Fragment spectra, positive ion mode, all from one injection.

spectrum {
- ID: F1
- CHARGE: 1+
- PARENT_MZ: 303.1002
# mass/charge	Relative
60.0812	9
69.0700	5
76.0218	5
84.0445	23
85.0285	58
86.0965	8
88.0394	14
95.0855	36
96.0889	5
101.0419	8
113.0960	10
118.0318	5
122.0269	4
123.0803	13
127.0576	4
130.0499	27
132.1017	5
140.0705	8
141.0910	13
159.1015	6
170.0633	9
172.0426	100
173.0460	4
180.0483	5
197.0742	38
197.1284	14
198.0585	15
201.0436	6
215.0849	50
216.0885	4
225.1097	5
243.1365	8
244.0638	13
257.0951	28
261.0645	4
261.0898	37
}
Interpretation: Ion C12H19N2O5S+, likely [M+H]+ of C12H18N2O5S; structure open. Class: Carboxylic acids and derivatives. Observed at 2.0 min.
Annotated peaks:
60.0812 = C3H10N+
69.0700 = C5H9+
76.0218 = C2H6NS+
84.0445 = C4H6NO+
85.0285 = C4H5O2+
86.0965 = C5H12N+
88.0394 = C3H6NO2+
95.0855 = C7H11+
101.0419 = C5H9S+
113.0960 = C7H13O+
118.0318 = C4H8NOS+
122.0269 = C3H8NO2S+
123.0803 = C8H11O+
127.0576 = C7H11S+
130.0499 = C5H8NO3+
132.1017 = C6H14NO2+
140.0705 = C7H10NO2+
141.0910 = C8H13O2+
159.1015 = C8H15O3+
170.0633 = C8H12NOS+
172.0426 = C7H10NO2S+
180.0483 = C9H10NOS+
197.0742 = C9H13N2OS+
197.1284 = C10H17N2O2+
198.0585 = C9H12NO2S+
215.0849 = C9H15N2O2S+
244.0638 = C10H14NO4S+
257.0951 = C11H17N2O3S+
261.0898 = C10H17N2O4S+

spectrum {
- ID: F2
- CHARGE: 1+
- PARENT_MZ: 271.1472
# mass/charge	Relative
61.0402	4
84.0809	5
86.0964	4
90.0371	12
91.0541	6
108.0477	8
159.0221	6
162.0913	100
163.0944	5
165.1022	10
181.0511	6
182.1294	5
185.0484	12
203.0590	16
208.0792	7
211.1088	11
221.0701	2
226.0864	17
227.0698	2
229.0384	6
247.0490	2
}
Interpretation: Fragments with one fitting formula: 165.1022 C9H13N2O+, 91.0541 C7H7+, 84.0809 C5H10N+. Ranked ion formulas (unconfirmed): C13H23N2O2S+ (59% of fragment height). Observed at 2.0 min.

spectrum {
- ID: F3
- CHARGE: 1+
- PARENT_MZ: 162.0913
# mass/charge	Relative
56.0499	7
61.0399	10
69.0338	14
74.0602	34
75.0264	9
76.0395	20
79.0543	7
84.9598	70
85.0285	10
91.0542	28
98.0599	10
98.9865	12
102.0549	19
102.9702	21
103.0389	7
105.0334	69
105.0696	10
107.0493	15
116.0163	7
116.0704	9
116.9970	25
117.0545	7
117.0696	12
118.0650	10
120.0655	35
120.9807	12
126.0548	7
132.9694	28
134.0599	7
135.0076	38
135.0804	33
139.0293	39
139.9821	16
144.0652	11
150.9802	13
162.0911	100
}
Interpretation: Ion formula probably C10H12NO+. Observed at 2.0 min.

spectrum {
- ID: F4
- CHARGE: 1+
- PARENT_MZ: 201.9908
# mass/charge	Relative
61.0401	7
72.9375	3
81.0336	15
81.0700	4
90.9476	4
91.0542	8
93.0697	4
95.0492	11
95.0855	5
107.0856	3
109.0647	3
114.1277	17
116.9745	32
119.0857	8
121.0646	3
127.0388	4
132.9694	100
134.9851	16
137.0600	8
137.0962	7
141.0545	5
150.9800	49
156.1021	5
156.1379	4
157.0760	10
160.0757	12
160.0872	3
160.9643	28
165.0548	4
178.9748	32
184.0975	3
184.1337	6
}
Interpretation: Likely inorganic or metal-containing ion. Observed at 2.0 min.

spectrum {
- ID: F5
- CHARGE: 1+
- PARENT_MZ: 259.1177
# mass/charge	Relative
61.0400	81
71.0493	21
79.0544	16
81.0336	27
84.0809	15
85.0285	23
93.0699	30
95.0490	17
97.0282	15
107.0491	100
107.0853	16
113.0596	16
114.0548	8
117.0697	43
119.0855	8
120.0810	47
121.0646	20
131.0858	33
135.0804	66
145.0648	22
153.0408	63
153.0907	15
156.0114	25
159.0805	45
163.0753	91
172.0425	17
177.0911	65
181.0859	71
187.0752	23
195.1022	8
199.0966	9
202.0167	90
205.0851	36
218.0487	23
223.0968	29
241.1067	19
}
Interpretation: Precursor loses H2O to 241.1067, 2 H2O to 223.0968, 3 H2O to 205.0851, C6H10O4 to 113.0596. Fragments with one fitting formula: 135.0804 C9H11O+, 121.0646 C8H9O+, 120.0810 C8H10N+, 119.0855 C9H11+, 114.0548 C5H8NO2+, 113.0596 C6H9O2+, 107.0853 C8H11+, 107.0491 C7H7O+, 95.0490 C6H7O+, 93.0699 C7H9+, 85.0285 C4H5O2+, 84.0809 C5H10N+, 81.0336 C5H5O+, 79.0544 C6H7+, 71.0493 C4H7O+. Possible markers: 120.0810 (phenylalanine immonium). Observed at 2.0 min.

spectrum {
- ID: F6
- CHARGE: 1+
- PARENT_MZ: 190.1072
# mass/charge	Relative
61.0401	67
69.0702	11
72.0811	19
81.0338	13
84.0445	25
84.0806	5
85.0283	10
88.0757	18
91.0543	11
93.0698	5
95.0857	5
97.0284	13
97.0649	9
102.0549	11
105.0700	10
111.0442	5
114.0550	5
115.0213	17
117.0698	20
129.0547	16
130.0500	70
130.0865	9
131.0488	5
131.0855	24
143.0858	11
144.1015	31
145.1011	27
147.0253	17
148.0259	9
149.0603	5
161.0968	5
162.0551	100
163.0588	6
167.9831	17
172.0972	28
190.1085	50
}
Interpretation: Composition C8H16NO4+; not identified further. Observed at 2.0 min.

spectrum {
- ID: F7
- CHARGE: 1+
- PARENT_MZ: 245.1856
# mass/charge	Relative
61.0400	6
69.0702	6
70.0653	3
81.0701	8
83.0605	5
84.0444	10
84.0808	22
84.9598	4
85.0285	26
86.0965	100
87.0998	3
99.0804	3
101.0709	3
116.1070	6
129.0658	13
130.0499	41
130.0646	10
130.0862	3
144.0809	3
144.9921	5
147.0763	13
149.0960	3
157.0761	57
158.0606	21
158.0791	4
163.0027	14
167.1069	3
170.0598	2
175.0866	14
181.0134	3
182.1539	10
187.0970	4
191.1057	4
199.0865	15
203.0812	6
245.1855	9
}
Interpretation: Ion formula probably C12H25N2O3+. Observed at 2.1 min.
Annotated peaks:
69.0702 = C5H9+
81.0701 = C6H9+
83.0605 = C4H7N2+
84.0444 = C4H6NO+
84.0808 = C5H10N+
85.0285 = C4H5O2+
86.0965 = C5H12N+
116.1070 = C6H14NO+
129.0658 = C5H9N2O2+
130.0499 = C5H8NO3+
130.0646 = C9H8N+
147.0763 = C5H11N2O3+
182.1539 = C11H20NO+
245.1855 = C12H25N2O3+ (precursor)

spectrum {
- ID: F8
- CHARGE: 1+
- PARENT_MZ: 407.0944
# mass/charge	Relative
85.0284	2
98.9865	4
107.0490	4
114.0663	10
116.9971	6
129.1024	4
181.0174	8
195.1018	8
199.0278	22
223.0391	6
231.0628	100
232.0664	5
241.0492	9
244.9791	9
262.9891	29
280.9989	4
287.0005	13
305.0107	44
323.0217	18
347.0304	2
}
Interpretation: Ion C17H20NaO10+, likely [M+Na]+ of C17H20O10; structure open. Observed at 2.1 min.
Annotated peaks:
107.0490 = C7H7O+
195.1018 = C11H15O3+
231.0628 = C11H12NaO4+
241.0492 = C14H9O4+
287.0005 = C8H8NaO10+

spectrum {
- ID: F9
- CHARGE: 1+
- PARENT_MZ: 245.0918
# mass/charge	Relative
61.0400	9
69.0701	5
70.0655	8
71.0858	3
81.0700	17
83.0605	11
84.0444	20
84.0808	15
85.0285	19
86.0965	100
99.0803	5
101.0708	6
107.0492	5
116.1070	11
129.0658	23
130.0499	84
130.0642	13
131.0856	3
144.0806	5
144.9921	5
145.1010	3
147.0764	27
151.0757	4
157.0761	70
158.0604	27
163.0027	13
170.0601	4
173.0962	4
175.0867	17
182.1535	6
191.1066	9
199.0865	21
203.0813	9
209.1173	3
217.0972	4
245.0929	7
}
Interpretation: Composition C13H13N2O3+; not identified further. Observed at 2.1 min.
Annotated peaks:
69.0701 = C5H9+
70.0655 = C4H8N+
81.0700 = C6H9+
83.0605 = C4H7N2+
84.0444 = C4H6NO+
85.0285 = C4H5O2+
107.0492 = C7H7O+
129.0658 = C5H9N2O2+
130.0499 = C5H8NO3+
130.0642 = C9H8N+
144.0806 = C10H10N+
151.0757 = C9H11O2+
157.0761 = C10H9N2+
158.0604 = C10H8NO+
170.0601 = C11H8NO+
173.0962 = C12H13O+
175.0867 = C10H11N2O+
199.0865 = C12H11N2O+
203.0813 = C11H11N2O2+
245.0929 = C13H13N2O3+ (precursor)

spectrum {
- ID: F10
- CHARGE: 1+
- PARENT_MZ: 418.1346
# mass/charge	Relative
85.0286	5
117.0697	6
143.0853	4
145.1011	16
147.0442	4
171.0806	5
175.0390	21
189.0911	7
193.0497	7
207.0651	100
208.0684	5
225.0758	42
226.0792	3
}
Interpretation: Tentatively Sinapic acid glucuronide, COc1cc(C=CC(=O)O)cc(OC)c1OC1OC(C(=O)O)C(O)C(O)C1O or a related isomer (C17H20O11, [M+NH4]+). Observed at 2.1 min.
Chance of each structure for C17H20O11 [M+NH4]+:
Sinapic acid glucuronide, COc1cc(C=CC(=O)O)cc(OC)c1OC1OC(C(=O)O)C(O)C(O)C1O: 11%
not listed: 89%
Annotated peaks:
85.0286 = C4H5O2+
117.0697 = C9H9+
143.0853 = C11H11+
145.1011 = C11H13+
147.0442 = C9H7O2+
171.0806 = C12H11O+
175.0390 = C10H7O3+
189.0911 = C12H13O2+
193.0497 = C10H9O4+
207.0651 = C11H11O4+
225.0758 = C11H13O5+

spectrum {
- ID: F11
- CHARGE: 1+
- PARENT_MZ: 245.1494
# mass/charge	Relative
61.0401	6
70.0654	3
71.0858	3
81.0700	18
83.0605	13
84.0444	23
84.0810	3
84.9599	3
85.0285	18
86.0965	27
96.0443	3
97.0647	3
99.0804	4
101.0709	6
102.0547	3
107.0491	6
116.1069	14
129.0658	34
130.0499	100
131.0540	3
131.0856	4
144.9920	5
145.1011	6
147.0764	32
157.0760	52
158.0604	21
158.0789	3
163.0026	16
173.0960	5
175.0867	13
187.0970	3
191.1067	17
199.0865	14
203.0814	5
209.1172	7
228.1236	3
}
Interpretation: Tentatively isocaproylglutamine, CC(C)CCC(=O)NC(CCC(N)=O)C(=O)O (C11H20N2O4, [M+H]+). Observed at 2.1 min.
Chance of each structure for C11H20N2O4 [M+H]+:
isocaproylglutamine, CC(C)CCC(=O)NC(CCC(N)=O)C(=O)O: 62%
hexanoylglutamine, CCCCCC(=O)NC(CCC(N)=O)C(=O)O: 17%
not listed: 21%
Annotated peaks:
81.0700 = C6H9+
83.0605 = C4H7N2+
84.0444 = C4H6NO+
85.0285 = C4H5O2+
86.0965 = C5H12N+
99.0804 = C6H11O+
101.0709 = C4H9N2O+
107.0491 = C7H7O+
116.1069 = C6H14NO+
129.0658 = C5H9N2O2+
130.0499 = C5H8NO3+
147.0764 = C5H11N2O3+
157.0760 = C10H9N2+
175.0867 = C10H11N2O+

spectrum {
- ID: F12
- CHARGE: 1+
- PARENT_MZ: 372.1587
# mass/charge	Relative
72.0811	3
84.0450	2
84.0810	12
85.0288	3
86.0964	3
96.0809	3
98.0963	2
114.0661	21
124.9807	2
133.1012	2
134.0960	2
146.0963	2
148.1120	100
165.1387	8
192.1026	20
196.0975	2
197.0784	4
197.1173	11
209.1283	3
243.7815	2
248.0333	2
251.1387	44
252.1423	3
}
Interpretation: Fragments with one fitting formula: 165.1387 C10H17N2+, 148.1120 C10H14N+, 114.0661 C4H8N3O+, 84.0810 C5H10N+. Ranked ion formulas (unconfirmed): C16H26N3O5S+ (94% of fragment height). Observed at 2.1 min.

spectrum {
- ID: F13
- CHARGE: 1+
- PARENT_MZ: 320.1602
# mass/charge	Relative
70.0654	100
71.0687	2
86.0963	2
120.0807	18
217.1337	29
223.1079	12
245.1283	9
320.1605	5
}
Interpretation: Likely Pro-Phe-Gly, O=C(O)CNC(=O)C(Cc1ccccc1)NC(=O)C1CCCN1 or a close isomer (C16H21N3O4, [M+H]+). Observed at 2.1 min.
Chance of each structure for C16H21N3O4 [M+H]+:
Pro-Phe-Gly, O=C(O)CNC(=O)C(Cc1ccccc1)NC(=O)C1CCCN1: 78%
not listed: 22%
Annotated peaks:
70.0654 = C4H8N+
120.0807 = C8H10N+
217.1337 = C13H17N2O+
223.1079 = C11H15N2O3+
245.1283 = C14H17N2O2+
320.1605 = C16H22N3O4+ (precursor)

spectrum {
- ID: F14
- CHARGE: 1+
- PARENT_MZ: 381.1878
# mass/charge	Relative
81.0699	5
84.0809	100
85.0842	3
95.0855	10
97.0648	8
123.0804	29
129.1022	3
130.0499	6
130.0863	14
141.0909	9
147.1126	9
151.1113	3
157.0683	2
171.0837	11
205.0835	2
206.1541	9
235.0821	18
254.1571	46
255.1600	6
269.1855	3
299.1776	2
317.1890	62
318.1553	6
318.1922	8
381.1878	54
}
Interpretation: Fragments with one fitting formula: 147.1126 C6H15N2O2+, 141.0909 C8H13O2+, 130.0863 C6H12NO2+, 130.0499 C5H8NO3+, 123.0804 C8H11O+, 97.0648 C6H9O+, 95.0855 C7H11+, 84.0809 C5H10N+, 81.0699 C6H9+. Possible markers: 84.0809 (lysine or pipecolate immonium). Ranked ion formulas (unconfirmed): C16H33N2O4S2+ (98% of fragment height). Observed at 2.1 min.

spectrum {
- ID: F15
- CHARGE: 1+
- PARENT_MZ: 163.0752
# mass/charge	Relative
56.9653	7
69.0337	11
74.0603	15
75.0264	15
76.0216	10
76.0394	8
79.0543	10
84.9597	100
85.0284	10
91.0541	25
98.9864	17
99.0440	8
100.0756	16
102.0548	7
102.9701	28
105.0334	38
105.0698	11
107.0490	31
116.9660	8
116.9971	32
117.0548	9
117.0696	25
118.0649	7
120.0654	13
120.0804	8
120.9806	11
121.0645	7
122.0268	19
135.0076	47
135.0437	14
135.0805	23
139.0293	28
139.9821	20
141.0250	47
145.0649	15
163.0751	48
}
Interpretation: Ion formula probably C10H11O2+. Much of the strong signal is not assigned to this ion. Observed at 2.1 min.

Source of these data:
Sample origin: Homo sapiens
Mass spectrometer: Q Exactive
Run details: material: urine; method: C18 RP-UHPLC, positive mode, Q Exactive; clinical group: type 1 diabetes, overweight
Title: IIN - Seed Urine Data
Accession: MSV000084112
